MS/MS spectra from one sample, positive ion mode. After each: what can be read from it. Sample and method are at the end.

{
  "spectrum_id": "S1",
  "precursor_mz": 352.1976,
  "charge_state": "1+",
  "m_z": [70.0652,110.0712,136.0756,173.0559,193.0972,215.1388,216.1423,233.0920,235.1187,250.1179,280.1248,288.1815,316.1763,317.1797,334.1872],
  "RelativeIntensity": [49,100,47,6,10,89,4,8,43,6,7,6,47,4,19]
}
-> Tentatively CC(C)C(NC(=O)C1CCCN1C(=O)C(N)Cc1cnc[nH]1)C(=O)O or a related isomer (C16H25N5O4, [M+H]+). Estimated probability 0.50. RT 1.5 min.
Possible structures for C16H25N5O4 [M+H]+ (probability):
- 0.35 CC(C)C(NC(=O)C1CCCN1C(=O)C(N)Cc1cnc[nH]1)C(=O)O
- 0.08 CC(C)C(NC(=O)C(Cc1cnc[nH]1)NC(=O)C1CCCN1)C(=O)O
- 0.57 something else
Assigned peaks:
- m/z 334.1872 C16H24N5O3+ (H2O lost)
- m/z 316.1763 C16H22N5O2+ (2 H2O lost)
- m/z 288.1815 C15H22N5O+ (CH2O2 + H2O lost)
- m/z 250.1179 C12H16N3O3+
- m/z 235.1187 C11H15N4O2+
- m/z 233.0920 C12H13N2O3+
- m/z 215.1388 C10H19N2O3+
- m/z 193.0972 C10H13N2O2+
- m/z 173.0559 C6H9N2O4+
- m/z 136.0756 C8H10NO+
- m/z 110.0712 C5H8N3+
- m/z 70.0652 C4H8N+

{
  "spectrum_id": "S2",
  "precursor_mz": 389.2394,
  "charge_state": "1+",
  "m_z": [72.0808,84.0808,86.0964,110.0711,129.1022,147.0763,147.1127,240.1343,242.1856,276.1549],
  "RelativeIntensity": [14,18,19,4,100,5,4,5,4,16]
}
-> Likely formula C17H32N4O6 ([M+H]+, ion C17H33N4O6+). Estimated probability 0.95. RT 1.7 min.
Possible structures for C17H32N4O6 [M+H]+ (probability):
- 0.08 Lys-Glu-Ile, CCC(C)C(NC(=O)C(CCC(=O)O)NC(=O)C(N)CCCCN)C(=O)O
- 0.08 Lys-Glu-Leu, CC(C)CC(NC(=O)C(CCC(=O)O)NC(=O)C(N)CCCCN)C(=O)O
- 0.84 something else
Assigned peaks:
- m/z 276.1549 C11H22N3O5+
- m/z 242.1856 C12H24N3O2+
- m/z 240.1343 C11H18N3O3+
- m/z 147.1127 C6H15N2O2+
- m/z 147.0763 C5H11N2O3+
- m/z 129.1022 C6H13N2O+
- m/z 110.0711 C5H8N3+
- m/z 86.0964 C5H12N+
- m/z 84.0808 C5H10N+
- m/z 72.0808 C4H10N+

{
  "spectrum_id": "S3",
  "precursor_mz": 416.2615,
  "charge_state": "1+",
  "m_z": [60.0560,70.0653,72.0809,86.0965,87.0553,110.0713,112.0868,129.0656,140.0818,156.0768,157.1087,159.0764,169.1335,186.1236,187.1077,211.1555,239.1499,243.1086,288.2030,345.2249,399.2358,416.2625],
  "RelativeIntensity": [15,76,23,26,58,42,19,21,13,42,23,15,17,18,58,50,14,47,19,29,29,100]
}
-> Likely formula C17H33N7O5 ([M+H]+, ion C17H34N7O5+). Estimated probability 0.83. RT 1.7 min.
Possible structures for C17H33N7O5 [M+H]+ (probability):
- 0.08 CC(NC(=O)C(C)NC(=O)C(CCCN=C(N)N)NC(=O)C(N)C(C)C)C(=O)O
- 0.05 CC(NC(=O)C(C)NC(=O)C(NC(=O)C(N)CCCNC(=N)N)C(C)C)C(=O)O (in silico)
- 0.87 something else
Assigned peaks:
- m/z 416.2625 precursor
- m/z 399.2358 C17H31N6O5+ (NH3 lost)
- m/z 345.2249 C14H29N6O4+ (C3H5NO lost)
- m/z 288.2030 C12H26N5O3+
- m/z 243.1086 C9H15N4O4+
- m/z 239.1499 C11H19N4O2+
- m/z 211.1555 C10H19N4O+
- m/z 187.1077 C8H15N2O3+
- m/z 186.1236 C8H16N3O2+
- m/z 169.1335 C9H17N2O+
- m/z 159.0764 C6H11N2O3+
- m/z 157.1087 C6H13N4O+
- m/z 156.0768 C6H10N3O2+
- m/z 140.0818 C6H10N3O+
- m/z 129.0656 C5H9N2O2+
- m/z 112.0868 C5H10N3+
- m/z 110.0713 C5H8N3+
- m/z 87.0553 C3H7N2O+
- m/z 86.0965 C5H12N+
- m/z 72.0809 C4H10N+
- m/z 70.0653 C4H8N+

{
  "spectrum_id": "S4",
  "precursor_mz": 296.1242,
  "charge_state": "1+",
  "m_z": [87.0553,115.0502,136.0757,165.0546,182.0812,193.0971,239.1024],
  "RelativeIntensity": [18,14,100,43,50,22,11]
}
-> [M+H]+ of C13H17N3O5; probably Gly-Gly-Tyr, NCC(=O)NCC(=O)NC(Cc1ccc(O)cc1)C(=O)O or a near isomer. Estimated probability 0.71. RT 1.8 min.
Possible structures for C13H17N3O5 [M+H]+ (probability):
- 0.71 Gly-Gly-Tyr, NCC(=O)NCC(=O)NC(Cc1ccc(O)cc1)C(=O)O
- 0.29 something else
Assigned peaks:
- m/z 239.1024 C11H15N2O4+ (C2H3NO lost)
- m/z 193.0971 C10H13N2O2+
- m/z 182.0812 C9H12NO3+
- m/z 165.0546 C9H9O3+
- m/z 136.0757 C8H10NO+
- m/z 115.0502 C4H7N2O2+
- m/z 87.0553 C3H7N2O+

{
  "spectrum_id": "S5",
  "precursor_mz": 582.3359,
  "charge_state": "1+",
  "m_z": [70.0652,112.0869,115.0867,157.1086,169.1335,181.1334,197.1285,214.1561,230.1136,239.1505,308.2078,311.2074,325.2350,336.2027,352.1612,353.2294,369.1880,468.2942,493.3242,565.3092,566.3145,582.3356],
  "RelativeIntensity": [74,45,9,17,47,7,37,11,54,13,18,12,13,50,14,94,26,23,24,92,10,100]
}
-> Tentative composition C25H44N9O7+. Estimated probability 0.62. RT 1.9 min.
Possible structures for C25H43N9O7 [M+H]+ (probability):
- 0.11 CC(C)C(NC(=O)C1CCCN1)C(=O)NC(CCCNC(=N)N)C(=O)N1CCCC1C(=O)NC(CC(N)=O)C(=O)O (in silico)
- 0.08 CC(C)C(N)C(=O)N1CCCC1C(=O)NC(CC(=O)O)C(=O)N1CCCC1C(=O)NC(CCCN=C(N)N)C(N)=O
- 0.81 something else
Assigned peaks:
- m/z 582.3356 precursor
- m/z 565.3092 C25H41N8O7+ (NH3 lost)
- m/z 493.3242 C23H41N8O4+ (C2H3NO3 lost)
- m/z 369.1880 C15H25N6O5+
- m/z 353.2294 C16H29N6O3+
- m/z 352.1612 C15H22N5O5+
- m/z 336.2027 C16H26N5O3+
- m/z 325.2350 C15H29N6O2+
- m/z 311.2074 C15H27N4O3+
- m/z 308.2078 C15H26N5O2+
- m/z 239.1505 C11H19N4O2+
- m/z 230.1136 C9H16N3O4+
- m/z 197.1285 C10H17N2O2+
- m/z 181.1334 C10H17N2O+
- m/z 169.1335 C9H17N2O+
- m/z 157.1086 C6H13N4O+
- m/z 115.0867 C5H11N2O+
- m/z 112.0869 C5H10N3+
- m/z 70.0652 C4H8N+

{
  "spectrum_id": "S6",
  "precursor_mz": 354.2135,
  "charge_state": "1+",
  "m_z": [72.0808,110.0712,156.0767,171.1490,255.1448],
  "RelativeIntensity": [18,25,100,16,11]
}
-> Tentatively CC(C)C(N)C(=O)NC(C(=O)NC(Cc1cnc[nH]1)C(=O)O)C(C)C or a related isomer (C16H27N5O4, [M+H]+). Class: Polypeptides. Estimated probability 0.61. RT 1.8 min.
Possible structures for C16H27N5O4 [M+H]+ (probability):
- 0.61 CC(C)C(N)C(=O)NC(C(=O)NC(Cc1cnc[nH]1)C(=O)O)C(C)C
- 0.39 something else
Assigned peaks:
- m/z 255.1448 C11H19N4O3+ (C5H9NO lost)
- m/z 171.1490 C9H19N2O+
- m/z 156.0767 C6H10N3O2+
- m/z 110.0712 C5H8N3+
- m/z 72.0808 C4H10N+

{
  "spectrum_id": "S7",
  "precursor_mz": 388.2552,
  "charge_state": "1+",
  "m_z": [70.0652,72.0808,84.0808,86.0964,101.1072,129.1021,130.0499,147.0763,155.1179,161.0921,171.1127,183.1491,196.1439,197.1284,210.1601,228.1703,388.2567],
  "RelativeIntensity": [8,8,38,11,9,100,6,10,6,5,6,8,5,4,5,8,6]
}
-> Likely formula C17H33N5O5 ([M+H]+, ion C17H34N5O5+). Class: Polypeptides. Estimated probability 0.93. RT 1.5 min.
Possible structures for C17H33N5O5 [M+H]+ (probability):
- 0.14 Lys-Leu-Gln, CC(C)CC(NC(=O)C(N)CCCCN)C(=O)NC(CCC(N)=O)C(=O)O
- 0.04 Lys-Ile-Gln, CCC(C)C(NC(=O)C(N)CCCCN)C(=O)NC(CCC(N)=O)C(=O)O
- 0.82 something else
Assigned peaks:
- m/z 388.2567 precursor
- m/z 228.1703 C11H22N3O2+
- m/z 210.1601 C11H20N3O+
- m/z 197.1284 C10H17N2O2+
- m/z 196.1439 C10H18N3O+
- m/z 183.1491 C10H19N2O+
- m/z 171.1127 C8H15N2O2+
- m/z 161.0921 C6H13N2O3+
- m/z 155.1179 C8H15N2O+
- m/z 147.0763 C5H11N2O3+
- m/z 130.0499 C5H8NO3+
- m/z 129.1021 C6H13N2O+
- m/z 101.1072 C5H13N2+
- m/z 86.0964 C5H12N+
- m/z 84.0808 C5H10N+
- m/z 72.0808 C4H10N+
- m/z 70.0652 C4H8N+

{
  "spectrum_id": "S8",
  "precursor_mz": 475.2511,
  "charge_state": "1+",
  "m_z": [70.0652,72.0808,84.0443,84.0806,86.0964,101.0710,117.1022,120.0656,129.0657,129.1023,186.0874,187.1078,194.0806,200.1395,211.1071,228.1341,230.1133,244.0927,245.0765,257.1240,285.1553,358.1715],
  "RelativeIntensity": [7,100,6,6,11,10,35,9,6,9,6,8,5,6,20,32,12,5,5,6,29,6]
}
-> Likely formula C19H34N6O8 ([M+H]+, ion C19H35N6O8+). Class: Polypeptides. A better scan would help confirm this. Estimated probability 0.89. RT 1.8 min.
Possible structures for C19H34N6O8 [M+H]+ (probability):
- 0.10 CC(C)CC(NC(=O)C(CCC(N)=O)NC(=O)C(N)C(C)O)C(=O)NC(CC(N)=O)C(=O)O (in silico)
- 0.03 CCC(C)C(NC(=O)C(CCC(N)=O)NC(=O)C(N)C(C)O)C(=O)NC(CC(N)=O)C(=O)O (in silico)
- 0.87 something else
Assigned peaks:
- m/z 358.1715 C14H24N5O6+
- m/z 245.0765 C9H13N2O6+
- m/z 244.0927 C9H14N3O5+
- m/z 230.1133 C9H16N3O4+
- m/z 228.1341 C10H18N3O3+
- m/z 211.1071 C10H15N2O3+
- m/z 200.1395 C9H18N3O2+
- m/z 194.0806 C10H12NO3+
- m/z 187.1078 C8H15N2O3+
- m/z 186.0874 C7H12N3O3+
- m/z 129.1023 C6H13N2O+
- m/z 129.0657 C5H9N2O2+
- m/z 120.0656 C4H10NO3+
- m/z 117.1022 C5H13N2O+
- m/z 101.0710 C4H9N2O+
- m/z 86.0964 C5H12N+
- m/z 84.0806 C5H10N+
- m/z 84.0443 C4H6NO+
- m/z 72.0808 C4H10N+
- m/z 70.0652 C4H8N+

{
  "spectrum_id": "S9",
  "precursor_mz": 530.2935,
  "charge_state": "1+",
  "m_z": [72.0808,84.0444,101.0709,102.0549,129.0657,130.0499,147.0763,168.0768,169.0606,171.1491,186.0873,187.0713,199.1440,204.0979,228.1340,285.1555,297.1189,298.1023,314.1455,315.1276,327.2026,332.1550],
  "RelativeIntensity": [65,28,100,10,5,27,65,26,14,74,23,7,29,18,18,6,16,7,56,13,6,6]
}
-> Tentative composition C22H40N7O8+. Estimated probability 0.55. RT 1.8 min.
Assigned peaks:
- m/z 327.2026 C15H27N4O4+
- m/z 315.1276 C10H17N7O5+•
- m/z 314.1455 C12H20N5O5+
- m/z 297.1189 C12H17N4O5+
- m/z 285.1555 C12H21N4O4+
- m/z 228.1340 C10H18N3O3+
- m/z 204.0979 C7H14N3O4+
- m/z 199.1440 C10H19N2O2+
- m/z 187.0713 C7H11N2O4+
- m/z 186.0873 C7H12N3O3+
- m/z 171.1491 C9H19N2O+
- m/z 169.0606 C7H9N2O3+
- m/z 168.0768 C7H10N3O2+
- m/z 147.0763 C5H11N2O3+
- m/z 130.0499 C5H8NO3+
- m/z 129.0657 C5H9N2O2+
- m/z 102.0549 C4H8NO2+
- m/z 101.0709 C4H9N2O+
- m/z 84.0444 C4H6NO+
- m/z 72.0808 C4H10N+

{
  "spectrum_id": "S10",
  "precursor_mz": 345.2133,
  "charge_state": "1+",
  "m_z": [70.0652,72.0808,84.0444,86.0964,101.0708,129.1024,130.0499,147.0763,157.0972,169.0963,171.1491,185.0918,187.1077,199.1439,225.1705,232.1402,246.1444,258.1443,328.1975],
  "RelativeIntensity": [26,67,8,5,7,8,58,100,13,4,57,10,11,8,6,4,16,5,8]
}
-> Tentative composition C15H29N4O5+. This spectrum alone may not be enough to confirm it. Estimated probability 0.67. RT 1.7 min.
Assigned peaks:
- m/z 258.1443 C11H20N3O4+ (C4H9NO lost)
- m/z 246.1444 C10H20N3O4+ (C5H9NO lost)
- m/z 225.1705 C11H21N4O+
- m/z 199.1439 C10H19N2O2+
- m/z 187.1077 C8H15N2O3+
- m/z 185.0918 C8H13N2O3+
- m/z 171.1491 C9H19N2O+
- m/z 169.0963 C8H13N2O2+
- m/z 157.0972 C7H13N2O2+
- m/z 147.0763 C5H11N2O3+
- m/z 130.0499 C5H8NO3+
- m/z 129.1024 C6H13N2O+
- m/z 101.0708 C4H9N2O+
- m/z 86.0964 C5H12N+
- m/z 84.0444 C4H6NO+
- m/z 72.0808 C4H10N+
- m/z 70.0652 C4H8N+

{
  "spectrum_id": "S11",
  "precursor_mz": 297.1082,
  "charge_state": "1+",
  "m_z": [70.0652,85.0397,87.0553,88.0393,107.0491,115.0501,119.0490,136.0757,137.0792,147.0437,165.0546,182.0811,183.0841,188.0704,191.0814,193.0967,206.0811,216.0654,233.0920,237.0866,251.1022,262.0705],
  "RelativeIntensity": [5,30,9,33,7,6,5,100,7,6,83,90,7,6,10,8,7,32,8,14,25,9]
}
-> [M+H]+ of C13H16N2O6; probably Aspartyltyrosine, NC(CC(=O)O)C(=O)NC(Cc1ccc(O)cc1)C(=O)O or a near isomer. Class: Carboxylic acids and derivatives. Estimated probability 0.71. RT 2.0 min.
Possible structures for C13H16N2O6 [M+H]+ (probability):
- 0.71 Aspartyltyrosine, NC(CC(=O)O)C(=O)NC(Cc1ccc(O)cc1)C(=O)O
- 0.04 NC(CC(=O)NC(Cc1ccc(O)cc1)C(=O)O)C(=O)O
- 0.25 something else
Assigned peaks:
- m/z 262.0705 C13H12NO5+ (H2O + NH3 lost)
- m/z 251.1022 C12H15N2O4+ (CH2O2 lost)
- m/z 237.0866 C11H13N2O4+ (C2H4O2 lost)
- m/z 233.0920 C12H13N2O3+ (CH2O2 + H2O lost)
- m/z 216.0654 C12H10NO3+ (CH7NO3 lost)
- m/z 206.0811 C11H12NO3+ (C2H5NO3 lost)
- m/z 193.0967 C10H13N2O2+
- m/z 191.0814 C10H11N2O2+
- m/z 188.0704 C11H10NO2+
- m/z 182.0811 C9H12NO3+
- m/z 165.0546 C9H9O3+
- m/z 147.0437 C9H7O2+
- m/z 136.0757 C8H10NO+
- m/z 119.0490 C8H7O+
- m/z 115.0501 C4H7N2O2+
- m/z 107.0491 C7H7O+
- m/z 88.0393 C3H6NO2+
- m/z 87.0553 C3H7N2O+
- m/z 85.0397 C3H5N2O+
- m/z 70.0652 C4H8N+

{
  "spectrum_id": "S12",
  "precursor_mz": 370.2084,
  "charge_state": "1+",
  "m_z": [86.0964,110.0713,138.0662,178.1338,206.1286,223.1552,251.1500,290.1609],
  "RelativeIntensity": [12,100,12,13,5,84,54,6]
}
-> Tentatively CCC(C)C(NC(=O)C(N)Cc1cnc[nH]1)C(=O)NC(C(=O)O)C(C)O or a related isomer (C16H27N5O5, [M+H]+). Estimated probability 0.51. RT 1.6 min.
Assigned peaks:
- m/z 290.1609 C14H20N5O2+ (C2H8O3 lost)
- m/z 251.1500 C12H19N4O2+
- m/z 223.1552 C11H19N4O+
- m/z 206.1286 C11H16N3O+
- m/z 178.1338 C10H16N3+
- m/z 138.0662 C6H8N3O+
- m/z 110.0713 C5H8N3+
- m/z 86.0964 C5H12N+

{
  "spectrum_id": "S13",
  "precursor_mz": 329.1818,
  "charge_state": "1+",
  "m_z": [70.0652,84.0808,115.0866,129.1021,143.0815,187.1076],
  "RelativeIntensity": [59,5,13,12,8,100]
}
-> Tentatively CC(N)C(=O)NC(C)C(=O)N1CCCC1C(=O)NC(C)C(=O)O or a related isomer (C14H24N4O5, [M+H]+). Class: Polypeptides. Estimated probability 0.52. RT 1.6 min.
Possible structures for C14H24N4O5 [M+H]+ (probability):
- 0.36 CC(N)C(=O)NC(C)C(=O)N1CCCC1C(=O)NC(C)C(=O)O
- 0.64 something else
Assigned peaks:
- m/z 187.1076 C8H15N2O3+
- m/z 143.0815 C6H11N2O2+
- m/z 129.1021 C6H13N2O+
- m/z 115.0866 C5H11N2O+
- m/z 84.0808 C5H10N+
- m/z 70.0652 C4H8N+

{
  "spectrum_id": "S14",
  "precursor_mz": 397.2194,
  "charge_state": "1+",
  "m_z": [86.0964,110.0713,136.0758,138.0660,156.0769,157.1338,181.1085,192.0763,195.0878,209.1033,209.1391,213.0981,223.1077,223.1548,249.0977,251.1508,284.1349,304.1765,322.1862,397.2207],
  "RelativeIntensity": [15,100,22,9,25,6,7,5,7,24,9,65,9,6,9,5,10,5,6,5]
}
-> Likely formula C17H28N6O5 ([M+H]+, ion C17H29N6O5+). Class: Polypeptides. Estimated probability 0.80. RT 1.5 min.
Assigned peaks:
- m/z 397.2207 precursor
- m/z 304.1765 C15H22N5O2+ (C2H7NO3 lost)
- m/z 284.1349 C11H18N5O4+
- m/z 251.1508 C12H19N4O2+
- m/z 249.0977 C11H13N4O3+
- m/z 223.1077 C11H15N2O3+
- m/z 213.0981 C8H13N4O3+
- m/z 209.1033 C9H13N4O2+
- m/z 195.0878 C8H11N4O2+
- m/z 192.0763 C9H10N3O2+
- m/z 181.1085 C8H13N4O+
- m/z 157.1338 C8H17N2O+
- m/z 156.0769 C6H10N3O2+
- m/z 138.0660 C6H8N3O+
- m/z 136.0758 C8H10NO+
- m/z 110.0713 C5H8N3+
- m/z 86.0964 C5H12N+

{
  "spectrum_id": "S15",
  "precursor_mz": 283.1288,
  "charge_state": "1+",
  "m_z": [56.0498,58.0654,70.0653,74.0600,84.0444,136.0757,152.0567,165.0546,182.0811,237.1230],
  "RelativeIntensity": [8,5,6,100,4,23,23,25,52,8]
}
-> [M+H]+ of C13H18N2O5; probably Thr-Tyr, CC(O)C(N)C(=O)NC(Cc1ccc(O)cc1)C(=O)O or a near isomer. Class: Carboxylic acids and derivatives. Estimated probability 0.76. RT 1.8 min.
Possible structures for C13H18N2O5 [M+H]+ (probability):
- 0.76 Thr-Tyr, CC(O)C(N)C(=O)NC(Cc1ccc(O)cc1)C(=O)O
- 0.24 something else
Assigned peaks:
- m/z 237.1230 C12H17N2O3+ (CH2O2 lost)
- m/z 182.0811 C9H12NO3+
- m/z 165.0546 C9H9O3+
- m/z 136.0757 C8H10NO+
- m/z 84.0444 C4H6NO+
- m/z 74.0600 C3H8NO+
- m/z 70.0653 C4H8N+
- m/z 58.0654 C3H8N+
- m/z 56.0498 C3H6N+

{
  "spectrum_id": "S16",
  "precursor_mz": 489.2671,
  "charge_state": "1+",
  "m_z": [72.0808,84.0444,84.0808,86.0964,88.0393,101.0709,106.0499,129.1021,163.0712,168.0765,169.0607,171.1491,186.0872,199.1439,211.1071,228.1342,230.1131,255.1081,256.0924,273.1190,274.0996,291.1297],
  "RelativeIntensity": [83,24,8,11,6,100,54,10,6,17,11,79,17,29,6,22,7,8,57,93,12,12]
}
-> Likely formula C20H36N6O8 ([M+H]+, ion C20H37N6O8+). Class: Carboxylic acids and derivatives. A better scan would help confirm this. Estimated probability 0.84. RT 1.7 min.
Possible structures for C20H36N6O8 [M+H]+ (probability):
- 0.14 CC(NC(=O)C(NC(=O)C(N)C(C)C)C(C)C)C(=O)NC(CC(N)=O)C(=O)NC(CO)C(=O)O (in silico)
- 0.86 something else
Assigned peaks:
- m/z 291.1297 C10H19N4O6+
- m/z 274.0996 C5H16N5O8+
- m/z 273.1190 C10H17N4O5+
- m/z 256.0924 C10H14N3O5+
- m/z 230.1131 C9H16N3O4+
- m/z 228.1342 C10H18N3O3+
- m/z 211.1071 C10H15N2O3+
- m/z 199.1439 C10H19N2O2+
- m/z 186.0872 C7H12N3O3+
- m/z 171.1491 C9H19N2O+
- m/z 169.0607 C7H9N2O3+
- m/z 168.0765 C7H10N3O2+
- m/z 163.0712 C5H11N2O4+
- m/z 129.1021 C6H13N2O+
- m/z 106.0499 C3H8NO3+
- m/z 101.0709 C4H9N2O+
- m/z 88.0393 C3H6NO2+
- m/z 86.0964 C5H12N+
- m/z 84.0808 C5H10N+
- m/z 84.0444 C4H6NO+
- m/z 72.0808 C4H10N+

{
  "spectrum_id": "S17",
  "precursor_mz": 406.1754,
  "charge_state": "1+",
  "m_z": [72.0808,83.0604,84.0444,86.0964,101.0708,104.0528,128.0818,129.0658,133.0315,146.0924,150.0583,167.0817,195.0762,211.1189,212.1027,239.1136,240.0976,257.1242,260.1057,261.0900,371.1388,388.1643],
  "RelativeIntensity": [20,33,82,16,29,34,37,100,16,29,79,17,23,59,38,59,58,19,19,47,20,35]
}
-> Tentatively Gln-Gln-Met, CSCCC(NC(=O)C(CCC(N)=O)NC(=O)C(N)CCC(N)=O)C(=O)O or a related isomer (C15H27N5O6S, [M+H]+). Class: Polypeptides. Estimated probability 0.53. RT 1.6 min.
Possible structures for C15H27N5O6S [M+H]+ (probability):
- 0.53 Gln-Gln-Met, CSCCC(NC(=O)C(CCC(N)=O)NC(=O)C(N)CCC(N)=O)C(=O)O
- 0.47 something else
Assigned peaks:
- m/z 388.1643 C15H26N5O5S+ (H2O lost)
- m/z 371.1388 C15H23N4O5S+ (H2O + NH3 lost)
- m/z 261.0900 C10H17N2O4S+
- m/z 260.1057 C10H18N3O3S+
- m/z 257.1242 C10H17N4O4+
- m/z 240.0976 C10H14N3O4+
- m/z 239.1136 C10H15N4O3+
- m/z 212.1027 C9H14N3O3+
- m/z 211.1189 C9H15N4O2+
- m/z 195.0762 C9H11N2O3+
- m/z 167.0817 C8H11N2O2+
- m/z 150.0583 C5H12NO2S+
- m/z 146.0924 C5H12N3O2+
- m/z 133.0315 C5H9O2S+
- m/z 129.0658 C5H9N2O2+
- m/z 128.0818 C5H10N3O+
- m/z 104.0528 C4H10NS+
- m/z 101.0708 C4H9N2O+
- m/z 86.0964 C5H12N+
- m/z 84.0444 C4H6NO+
- m/z 83.0604 C4H7N2+
- m/z 72.0808 C4H10N+

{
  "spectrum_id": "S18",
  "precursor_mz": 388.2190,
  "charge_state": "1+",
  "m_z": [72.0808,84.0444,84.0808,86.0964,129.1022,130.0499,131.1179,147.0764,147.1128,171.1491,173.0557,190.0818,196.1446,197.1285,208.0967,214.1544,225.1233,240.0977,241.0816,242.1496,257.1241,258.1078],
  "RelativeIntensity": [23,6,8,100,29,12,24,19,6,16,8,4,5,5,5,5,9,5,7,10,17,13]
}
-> Tentatively Leu-Gln-Gln, CC(C)CC(N)C(=O)NC(CCC(N)=O)C(=O)NC(CCC(N)=O)C(=O)O or a related isomer (C16H29N5O6, [M+H]+). Class: Polypeptides. Estimated probability 0.52. RT 1.7 min.
Possible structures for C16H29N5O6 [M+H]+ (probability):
- 0.12 Leu-Gln-Gln, CC(C)CC(N)C(=O)NC(CCC(N)=O)C(=O)NC(CCC(N)=O)C(=O)O
- 0.88 something else
Assigned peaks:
- m/z 258.1078 C10H16N3O5+
- m/z 257.1241 C10H17N4O4+
- m/z 242.1496 C11H20N3O3+
- m/z 241.0816 C10H13N2O5+
- m/z 240.0977 C10H14N3O4+
- m/z 225.1233 C11H17N2O3+
- m/z 214.1544 C10H20N3O2+
- m/z 208.0967 C11H14NO3+
- m/z 197.1285 C10H17N2O2+
- m/z 196.1446 C10H18N3O+
- m/z 190.0818 C6H12N3O4+
- m/z 173.0557 C6H9N2O4+
- m/z 171.1491 C9H19N2O+
- m/z 147.1128 C6H15N2O2+
- m/z 147.0764 C5H11N2O3+
- m/z 131.1179 C6H15N2O+
- m/z 130.0499 C5H8NO3+
- m/z 129.1022 C6H13N2O+
- m/z 86.0964 C5H12N+
- m/z 84.0808 C5H10N+
- m/z 84.0444 C4H6NO+
- m/z 72.0808 C4H10N+

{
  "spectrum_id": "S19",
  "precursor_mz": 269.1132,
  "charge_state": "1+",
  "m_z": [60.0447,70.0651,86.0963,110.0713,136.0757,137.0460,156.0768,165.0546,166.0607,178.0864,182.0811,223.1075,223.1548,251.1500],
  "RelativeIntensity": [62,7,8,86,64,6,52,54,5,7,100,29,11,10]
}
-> Tentatively Ser-Tyr, NC(CO)C(=O)NC(Cc1ccc(O)cc1)C(=O)O or a related isomer (C12H16N2O5, [M+H]+). Class: Carboxylic acids and derivatives. Estimated probability 0.56. RT 1.7 min.
Possible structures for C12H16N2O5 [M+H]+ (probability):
- 0.56 Ser-Tyr, NC(CO)C(=O)NC(Cc1ccc(O)cc1)C(=O)O
- 0.44 something else
Assigned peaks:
- m/z 223.1075 C11H15N2O3+ (CH2O2 lost)
- m/z 182.0811 C9H12NO3+ (C3H5NO2 lost)
- m/z 178.0864 C10H12NO2+ (C2H5NO3 lost)
- m/z 165.0546 C9H9O3+
- m/z 136.0757 C8H10NO+
- m/z 86.0963 C5H12N+
- m/z 70.0651 C4H8N+
- m/z 60.0447 C2H6NO+

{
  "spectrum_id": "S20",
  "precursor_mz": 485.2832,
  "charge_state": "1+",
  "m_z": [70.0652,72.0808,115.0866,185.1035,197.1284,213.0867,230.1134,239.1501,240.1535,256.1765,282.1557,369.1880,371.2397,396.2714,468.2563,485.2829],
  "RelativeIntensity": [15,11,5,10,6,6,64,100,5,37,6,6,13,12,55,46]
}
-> Tentative composition C20H37N8O6+. Estimated probability 0.83. RT 1.9 min.
Assigned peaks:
- m/z 485.2829 precursor
- m/z 468.2563 C20H34N7O6+ (NH3 lost)
- m/z 396.2714 C18H34N7O3+ (C2H3NO3 lost)
- m/z 371.2397 C16H31N6O4+
- m/z 369.1880 C15H25N6O5+
- m/z 282.1557 C12H20N5O3+
- m/z 256.1765 C11H22N5O2+
- m/z 239.1501 C11H19N4O2+
- m/z 230.1134 C9H16N3O4+
- m/z 213.0867 C9H13N2O4+
- m/z 197.1284 C10H17N2O2+
- m/z 185.1035 C7H13N4O2+
- m/z 115.0866 C5H11N2O+
- m/z 72.0808 C4H10N+
- m/z 70.0652 C4H8N+

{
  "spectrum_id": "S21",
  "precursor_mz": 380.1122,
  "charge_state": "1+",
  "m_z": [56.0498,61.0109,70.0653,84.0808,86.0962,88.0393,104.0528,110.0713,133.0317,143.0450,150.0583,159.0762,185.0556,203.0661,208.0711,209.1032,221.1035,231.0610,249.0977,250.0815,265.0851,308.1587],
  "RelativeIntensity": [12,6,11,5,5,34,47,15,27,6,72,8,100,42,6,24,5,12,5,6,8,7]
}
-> Tentatively Asp-Asp-Met, CSCCC(NC(=O)C(CC(=O)O)NC(=O)C(N)CC(=O)O)C(=O)O or a related isomer (C13H21N3O8S, [M+H]+). Class: Polypeptides. Estimated probability 0.52. RT 1.8 min.
Possible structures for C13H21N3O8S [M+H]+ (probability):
- 0.52 Asp-Asp-Met, CSCCC(NC(=O)C(CC(=O)O)NC(=O)C(N)CC(=O)O)C(=O)O
- 0.48 something else
Assigned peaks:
- m/z 265.0851 C9H17N2O5S+
- m/z 250.0815 C11H12N3O4+
- m/z 249.0977 C10H17O7+
- m/z 231.0610 C8H11N2O6+
- m/z 208.0711 C9H10N3O3+
- m/z 203.0661 C7H11N2O5+
- m/z 185.0556 C7H9N2O4+
- m/z 159.0762 C6H11N2O3+
- m/z 150.0583 C5H12NO2S+
- m/z 143.0450 C5H7N2O3+
- m/z 133.0317 C5H9O2S+
- m/z 110.0713 C5H8N3+
- m/z 104.0528 C4H10NS+
- m/z 88.0393 C3H6NO2+
- m/z 86.0962 C5H12N+
- m/z 84.0808 C5H10N+
- m/z 70.0653 C4H8N+
- m/z 61.0109 C2H5S+
- m/z 56.0498 C3H6N+

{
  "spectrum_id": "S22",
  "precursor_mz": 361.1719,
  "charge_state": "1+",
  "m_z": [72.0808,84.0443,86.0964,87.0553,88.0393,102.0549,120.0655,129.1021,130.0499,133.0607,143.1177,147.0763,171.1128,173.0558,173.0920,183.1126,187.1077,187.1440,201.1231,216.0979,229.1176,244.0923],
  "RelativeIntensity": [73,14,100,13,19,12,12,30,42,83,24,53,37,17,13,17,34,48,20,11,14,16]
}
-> Likely formula C14H24N4O7 ([M+H]+, ion C14H25N4O7+). Estimated probability 0.95. RT 1.7 min.
Possible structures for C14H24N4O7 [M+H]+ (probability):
- 0.09 Glu-Val-Asn, CC(C)C(NC(=O)C(N)CCC(=O)O)C(=O)NC(CC(N)=O)C(=O)O
- 0.03 Glu-Asn-Val, CC(C)C(NC(=O)C(CC(N)=O)NC(=O)C(N)CCC(=O)O)C(=O)O
- 0.88 something else
Assigned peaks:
- m/z 244.0923 C9H14N3O5+
- m/z 229.1176 C10H17N2O4+
- m/z 216.0979 C8H14N3O4+
- m/z 201.1231 C9H17N2O3+
- m/z 187.1440 C9H19N2O2+
- m/z 187.1077 C8H15N2O3+
- m/z 183.1126 C9H15N2O2+
- m/z 173.0920 C7H13N2O3+
- m/z 173.0558 C6H9N2O4+
- m/z 171.1128 C8H15N2O2+
- m/z 147.0763 C5H11N2O3+
- m/z 143.1177 C7H15N2O+
- m/z 133.0607 C4H9N2O3+
- m/z 130.0499 C5H8NO3+
- m/z 129.1021 C6H13N2O+
- m/z 120.0655 C4H10NO3+
- m/z 102.0549 C4H8NO2+
- m/z 88.0393 C3H6NO2+
- m/z 87.0553 C3H7N2O+
- m/z 86.0964 C5H12N+
- m/z 84.0443 C4H6NO+
- m/z 72.0808 C4H10N+

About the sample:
Organism listed for the study: Mammalia
MS platform: Q Exactive
Study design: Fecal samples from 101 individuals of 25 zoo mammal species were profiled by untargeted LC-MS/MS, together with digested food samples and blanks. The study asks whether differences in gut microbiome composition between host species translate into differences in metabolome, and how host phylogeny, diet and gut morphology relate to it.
Method: LC-MS/MS, Q Exactive, DDA
Extract: 50% methanol
Material: in vitro digested food
Data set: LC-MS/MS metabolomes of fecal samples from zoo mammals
